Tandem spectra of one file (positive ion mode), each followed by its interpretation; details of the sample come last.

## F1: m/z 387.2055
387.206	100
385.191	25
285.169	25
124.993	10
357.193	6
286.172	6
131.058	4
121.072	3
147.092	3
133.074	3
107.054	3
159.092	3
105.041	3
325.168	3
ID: No annotation. Eluted at 251 s.

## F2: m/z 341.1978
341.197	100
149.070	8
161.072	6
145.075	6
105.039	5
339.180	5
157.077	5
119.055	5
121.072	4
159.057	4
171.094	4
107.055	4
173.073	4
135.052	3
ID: Unknown. Eluted at 252 s.

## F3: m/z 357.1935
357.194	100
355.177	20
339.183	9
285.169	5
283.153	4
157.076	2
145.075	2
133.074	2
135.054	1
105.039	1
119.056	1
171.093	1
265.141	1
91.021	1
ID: Neutral losses: H2O to 339.183. Ranked ion formulas (unconfirmed): C17H30N2O4P+ (44% of fragment height); C19H25N4O3+ (44% of fragment height). Eluted at 254 s.

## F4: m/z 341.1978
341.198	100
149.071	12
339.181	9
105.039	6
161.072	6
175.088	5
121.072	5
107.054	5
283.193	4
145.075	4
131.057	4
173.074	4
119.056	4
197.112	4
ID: No annotation. Eluted at 255 s.

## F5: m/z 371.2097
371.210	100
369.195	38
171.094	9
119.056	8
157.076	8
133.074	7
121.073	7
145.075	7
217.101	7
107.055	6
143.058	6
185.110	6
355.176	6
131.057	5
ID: Ranked ion formulas (unconfirmed): C18H32N2O4P+ (44% of fragment height). Eluted at 255 s.

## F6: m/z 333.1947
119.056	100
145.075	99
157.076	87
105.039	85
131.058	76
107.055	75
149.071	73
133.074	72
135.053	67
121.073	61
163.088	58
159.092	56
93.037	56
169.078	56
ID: No confident match or formula. Eluted at 255 s.

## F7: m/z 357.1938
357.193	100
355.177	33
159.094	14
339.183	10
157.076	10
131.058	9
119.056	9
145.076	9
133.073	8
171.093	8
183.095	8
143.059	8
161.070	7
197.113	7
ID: Reads as iron adduct ion (FeC15H36NO3Na+). This scan alone may not settle the call. (p = 0.72). Eluted at 256 s.

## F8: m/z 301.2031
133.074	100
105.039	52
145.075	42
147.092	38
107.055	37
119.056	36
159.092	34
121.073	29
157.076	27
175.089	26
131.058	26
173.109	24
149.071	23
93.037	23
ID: By mass alone: 149.071 C8H9N2O+. Eluted at 257 s.

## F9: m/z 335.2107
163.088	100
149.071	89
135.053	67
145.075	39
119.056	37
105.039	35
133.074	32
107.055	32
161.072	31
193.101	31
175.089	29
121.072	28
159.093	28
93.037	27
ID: Unassigned. Eluted at 257 s.

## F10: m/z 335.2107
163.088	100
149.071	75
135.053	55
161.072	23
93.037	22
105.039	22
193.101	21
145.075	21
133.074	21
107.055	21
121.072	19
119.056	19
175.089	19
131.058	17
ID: Unassigned. Eluted at 258 s.

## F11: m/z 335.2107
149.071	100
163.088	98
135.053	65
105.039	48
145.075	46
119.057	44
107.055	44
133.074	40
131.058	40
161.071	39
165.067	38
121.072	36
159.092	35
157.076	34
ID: Unassigned. Eluted at 259 s.

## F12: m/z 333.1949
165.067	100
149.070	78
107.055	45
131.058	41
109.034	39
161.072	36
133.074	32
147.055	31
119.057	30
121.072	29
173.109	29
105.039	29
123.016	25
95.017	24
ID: No confident match or formula. Eluted at 261 s.

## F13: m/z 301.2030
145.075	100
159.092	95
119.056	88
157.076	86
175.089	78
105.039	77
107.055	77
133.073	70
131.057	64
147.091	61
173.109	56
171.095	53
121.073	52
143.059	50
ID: By mass alone: 145.075 C9H9N2+. Eluted at 261 s.

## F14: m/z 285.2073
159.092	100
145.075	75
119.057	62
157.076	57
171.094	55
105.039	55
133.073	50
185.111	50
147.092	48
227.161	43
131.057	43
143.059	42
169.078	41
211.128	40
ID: No annotation. Eluted at 263 s.

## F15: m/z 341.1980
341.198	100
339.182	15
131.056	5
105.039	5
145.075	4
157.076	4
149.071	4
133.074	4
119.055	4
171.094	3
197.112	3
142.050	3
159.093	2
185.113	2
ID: No annotation. Eluted at 264 s.

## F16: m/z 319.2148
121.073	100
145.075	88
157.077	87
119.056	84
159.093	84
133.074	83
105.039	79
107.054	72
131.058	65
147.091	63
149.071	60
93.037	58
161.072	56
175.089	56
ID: No annotation. Eluted at 264 s.

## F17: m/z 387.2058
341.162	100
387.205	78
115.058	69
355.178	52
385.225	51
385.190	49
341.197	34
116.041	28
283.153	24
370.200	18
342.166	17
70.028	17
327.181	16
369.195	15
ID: Neutral losses: H2O to 369.195, CH4O to 355.178, C2H6O to 341.162. By mass alone: 70.028 C3H4NO+. Eluted at 265 s.

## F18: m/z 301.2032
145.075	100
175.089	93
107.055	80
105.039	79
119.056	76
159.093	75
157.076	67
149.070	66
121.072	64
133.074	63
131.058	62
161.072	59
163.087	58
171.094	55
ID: Not annotated. Eluted at 265 s.

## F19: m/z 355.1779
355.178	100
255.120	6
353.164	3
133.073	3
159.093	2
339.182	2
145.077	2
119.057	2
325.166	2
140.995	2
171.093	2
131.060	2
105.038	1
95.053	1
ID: Neutral losses: CH2O to 325.166. Eluted at 266 s.

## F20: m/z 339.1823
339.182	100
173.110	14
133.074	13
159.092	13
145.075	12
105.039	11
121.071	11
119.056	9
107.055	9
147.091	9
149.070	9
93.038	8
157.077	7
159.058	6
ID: Unassigned. Eluted at 266 s.

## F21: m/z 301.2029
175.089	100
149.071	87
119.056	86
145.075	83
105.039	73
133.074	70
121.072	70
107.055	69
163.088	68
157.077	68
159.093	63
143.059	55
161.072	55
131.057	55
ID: No annotation. Eluted at 267 s.

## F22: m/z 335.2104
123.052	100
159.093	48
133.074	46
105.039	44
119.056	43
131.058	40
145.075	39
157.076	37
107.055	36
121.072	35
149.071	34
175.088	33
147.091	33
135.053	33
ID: No annotation. Eluted at 268 s.

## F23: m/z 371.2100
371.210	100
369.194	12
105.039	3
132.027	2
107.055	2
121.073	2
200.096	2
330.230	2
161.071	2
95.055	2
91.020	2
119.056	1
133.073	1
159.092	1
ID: Ranked ion formulas (unconfirmed): C18H32N2O4P+ (39% of fragment height). The first would be C18H31N2O4P as [M+H]+. Eluted at 269 s.

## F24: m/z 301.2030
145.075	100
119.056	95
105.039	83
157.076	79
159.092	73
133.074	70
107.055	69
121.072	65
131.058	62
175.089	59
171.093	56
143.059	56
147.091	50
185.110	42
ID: Unassigned. Eluted at 269 s.

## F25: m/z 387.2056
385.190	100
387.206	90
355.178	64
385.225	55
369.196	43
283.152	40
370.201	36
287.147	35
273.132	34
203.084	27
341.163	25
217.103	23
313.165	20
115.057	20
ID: Neutral losses: CH4O to 355.178, C2H6O to 341.163. Eluted at 269 s.

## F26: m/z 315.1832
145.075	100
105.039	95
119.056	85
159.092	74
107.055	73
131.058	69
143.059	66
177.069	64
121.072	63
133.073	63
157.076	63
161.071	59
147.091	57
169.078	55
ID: Unknown. Eluted at 270 s.

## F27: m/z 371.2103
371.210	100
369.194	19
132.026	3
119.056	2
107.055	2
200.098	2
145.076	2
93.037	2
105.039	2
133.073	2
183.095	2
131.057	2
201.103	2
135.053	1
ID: Ion formula probably C23H28N2NaO+. This scan alone may not settle the call. Eluted at 270 s.

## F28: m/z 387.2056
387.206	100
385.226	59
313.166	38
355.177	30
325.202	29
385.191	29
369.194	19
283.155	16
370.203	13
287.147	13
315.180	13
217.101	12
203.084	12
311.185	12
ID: Neutral losses: H2O to 369.194. Eluted at 271 s.

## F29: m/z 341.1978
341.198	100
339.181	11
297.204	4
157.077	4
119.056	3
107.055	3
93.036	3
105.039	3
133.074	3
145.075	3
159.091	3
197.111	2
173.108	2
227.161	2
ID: No annotation. Eluted at 278 s.

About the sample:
Sample origin: Sarcophyton glaucum
Acquired on: maXis
Setting: Short Drop-Off
Strain: S. glaucum clade D
Material: soft coral crude extract
Latitude and longitude as deposited: 7.27 N, 134.53 E
Method: C18 reverse phase, ESI positive, maXis
Extract: dichloromethane-methanol (1:1)
Title: Sarcophyton coral samples from Palau
